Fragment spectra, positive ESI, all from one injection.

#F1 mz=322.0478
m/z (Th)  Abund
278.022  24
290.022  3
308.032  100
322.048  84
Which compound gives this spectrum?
Candidate ion formulas, none certain: C13H12N3O5S+, score 0.26. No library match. Retention 715 s.

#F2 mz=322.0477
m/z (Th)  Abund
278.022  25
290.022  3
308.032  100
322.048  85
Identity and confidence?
Candidate ion formulas, none certain: C13H12N3O5S+, score 0.10. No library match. Retention 702 s.

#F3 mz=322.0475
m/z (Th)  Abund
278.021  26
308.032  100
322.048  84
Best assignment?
Candidate ion formulas, none certain: C14H13NO6P+, score 0.11. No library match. Retention 884 s.

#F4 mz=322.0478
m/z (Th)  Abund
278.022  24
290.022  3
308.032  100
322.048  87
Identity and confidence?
Candidate ion formulas, none certain: C13H12N3O5S+, score 0.17. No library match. Retention 740 s.

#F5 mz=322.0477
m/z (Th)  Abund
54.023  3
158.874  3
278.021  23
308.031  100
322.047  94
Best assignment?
Candidate ion formulas, none certain: C13H12N3O5S+, score 0.09. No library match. Retention 765 s.

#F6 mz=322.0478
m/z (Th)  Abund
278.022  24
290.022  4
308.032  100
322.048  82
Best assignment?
Candidate ion formulas, none certain: C13H12N3O5S+, score 0.25. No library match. Retention 721 s.

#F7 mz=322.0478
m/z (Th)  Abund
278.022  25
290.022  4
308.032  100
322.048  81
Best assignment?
Candidate ion formulas, none certain: C13H12N3O5S+, score 0.25. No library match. Retention 727 s.

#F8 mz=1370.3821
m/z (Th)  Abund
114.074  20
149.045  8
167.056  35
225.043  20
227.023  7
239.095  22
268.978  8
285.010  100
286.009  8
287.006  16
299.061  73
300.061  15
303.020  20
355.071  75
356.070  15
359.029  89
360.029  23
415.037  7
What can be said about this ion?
Likely siloxane background ion. (p = 0.95). Retention 726 s.

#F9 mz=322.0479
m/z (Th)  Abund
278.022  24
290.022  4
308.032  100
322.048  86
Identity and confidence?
Candidate ion formulas, none certain: C13H12N3O5S+, score 0.16. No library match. Retention 746 s.

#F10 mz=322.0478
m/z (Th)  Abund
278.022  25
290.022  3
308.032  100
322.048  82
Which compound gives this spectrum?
Candidate ion formulas, none certain: C13H12N3O5S+, score 0.17. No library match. Retention 759 s.

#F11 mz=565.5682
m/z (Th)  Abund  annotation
281.295  21  C18H37N2+
282.279  100  C18H36NO+
299.305  17  C18H39N2O+
309.326  21  C20H41N2+
310.310  100  C20H40NO+
327.337  9  C20H43N2O+
What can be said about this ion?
Likely N-[2-(hexadecanoylamino)ethyl]octadecanamide, CCCCCCCCCCCCCCCCCC(=O)NCCNC(=O)CCCCCCCCCCCCCCC or a close isomer (C36H72N2O2, [M+H]+). Class: Fatty Acyls. (p = 0.73). Retention 703 s.
Candidates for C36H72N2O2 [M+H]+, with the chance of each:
- N-[2-(hexadecanoylamino)ethyl]octadecanamide, CCCCCCCCCCCCCCCCCC(=O)NCCNC(=O)CCCCCCCCCCCCCCC 73%
- other 27%

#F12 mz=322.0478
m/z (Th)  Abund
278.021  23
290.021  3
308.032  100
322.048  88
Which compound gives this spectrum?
Candidate ion formulas, none certain: C13H12N3O5S+, score 0.16. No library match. Retention 853 s.

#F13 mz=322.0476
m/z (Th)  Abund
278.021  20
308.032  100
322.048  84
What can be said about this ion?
No formula scored well. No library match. Retention 863 s.

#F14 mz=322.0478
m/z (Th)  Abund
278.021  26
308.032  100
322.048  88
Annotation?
No formula scored well. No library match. Retention 858 s.

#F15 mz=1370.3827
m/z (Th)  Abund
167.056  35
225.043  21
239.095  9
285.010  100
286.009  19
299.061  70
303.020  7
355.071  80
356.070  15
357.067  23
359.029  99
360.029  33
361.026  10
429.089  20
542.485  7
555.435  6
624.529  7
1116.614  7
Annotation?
Likely siloxane background ion. (p = 0.95). Retention 739 s.

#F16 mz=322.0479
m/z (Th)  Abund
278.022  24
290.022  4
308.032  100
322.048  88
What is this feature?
Candidate ion formulas, none certain: C13H12N3O5S+, score 0.21. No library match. Retention 734 s.

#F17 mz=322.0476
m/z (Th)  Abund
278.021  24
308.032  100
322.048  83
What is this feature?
No formula scored well. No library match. Retention 847 s.

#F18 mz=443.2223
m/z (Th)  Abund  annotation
69.034  2  C4H5O+
74.084  2
156.193  2
165.858  2
177.089  17
193.880  2
207.099  14
208.148  2
283.151  3
349.160  3
351.176  7
379.340  2
381.186  38
383.202  9  C14H28N6NaO5+ loss of C2H4O2
405.226  2
413.212  28  C15H30N6NaO6+ loss of CH2O
421.100  2
443.223  100  C16H32N6NaO7+ (precursor)
What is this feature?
[M+Na]+ of C16H32N6O7; a weak lead is COCOCN(COC)c1nc(N(COC)COC)nc(N(COC)COC)n1 or something close to it. Class: Organonitrogen compounds. (p = 0.51). Retention 745 s.
Candidates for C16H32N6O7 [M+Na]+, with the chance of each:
- COCOCN(COC)c1nc(N(COC)COC)nc(N(COC)COC)n1 27%
- COCN(COC)c1nc(N(COC)COC)nc(N(COC)COCCO)n1 (in silico) 12%
- other 61%

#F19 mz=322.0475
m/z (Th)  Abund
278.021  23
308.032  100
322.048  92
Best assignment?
Candidate ion formulas, none certain: C14H13NO6P+, score 0.11. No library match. Retention 894 s.

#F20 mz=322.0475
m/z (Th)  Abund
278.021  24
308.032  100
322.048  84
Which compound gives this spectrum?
Candidate ion formulas, none certain: C14H13NO6P+, score 0.09. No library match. Retention 878 s.

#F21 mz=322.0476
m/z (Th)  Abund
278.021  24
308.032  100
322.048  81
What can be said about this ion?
Candidate ion formulas, none certain: C14H13NO6P+, score 0.09. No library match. Retention 889 s.

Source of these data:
Sample origin: Methanobacterium
MS platform: Q-Exactive
Treatment: unlabelled
Method: Q-Exactive, MS2 high resolution
Dataset: Methanobacter - Natural Product screen
Accession: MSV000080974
